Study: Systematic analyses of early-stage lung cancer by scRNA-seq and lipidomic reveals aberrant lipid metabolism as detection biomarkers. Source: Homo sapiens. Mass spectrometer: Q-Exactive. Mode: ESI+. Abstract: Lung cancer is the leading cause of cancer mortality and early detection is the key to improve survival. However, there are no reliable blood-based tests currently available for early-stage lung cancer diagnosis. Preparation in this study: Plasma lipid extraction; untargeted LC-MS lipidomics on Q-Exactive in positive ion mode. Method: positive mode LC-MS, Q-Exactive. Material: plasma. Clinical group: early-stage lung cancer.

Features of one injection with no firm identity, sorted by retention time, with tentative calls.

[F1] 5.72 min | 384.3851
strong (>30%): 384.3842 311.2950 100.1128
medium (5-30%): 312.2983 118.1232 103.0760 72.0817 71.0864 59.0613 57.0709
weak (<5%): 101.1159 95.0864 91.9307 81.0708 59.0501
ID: Tentatively Diethylaminoethyl stearate, CCCCCCCCCCCCCCCCCC(=O)OCCN(CC)CC or a related isomer (C24H49NO2, [M+H]+). (p = 0.59).
Possible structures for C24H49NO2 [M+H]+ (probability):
- 0.59 Diethylaminoethyl stearate, CCCCCCCCCCCCCCCCCC(=O)OCCN(CC)CC
- 0.41 something else

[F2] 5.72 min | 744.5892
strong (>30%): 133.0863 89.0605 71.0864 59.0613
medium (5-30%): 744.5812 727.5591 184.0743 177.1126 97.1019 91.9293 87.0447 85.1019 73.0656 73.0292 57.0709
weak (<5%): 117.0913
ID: Low-mass fragments fit 89.0605 C4H9O2+, 71.0864 C5H11+, 59.0613 C2H7N2+.

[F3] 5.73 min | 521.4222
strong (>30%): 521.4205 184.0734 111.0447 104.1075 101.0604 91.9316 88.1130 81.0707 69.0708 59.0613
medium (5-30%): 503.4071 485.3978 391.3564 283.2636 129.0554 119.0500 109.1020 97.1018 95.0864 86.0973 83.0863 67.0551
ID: Low-mass fragments fit 104.1075 C5H14NO+, 88.1130 C5H14N+, 59.0613 C2H7N2+.
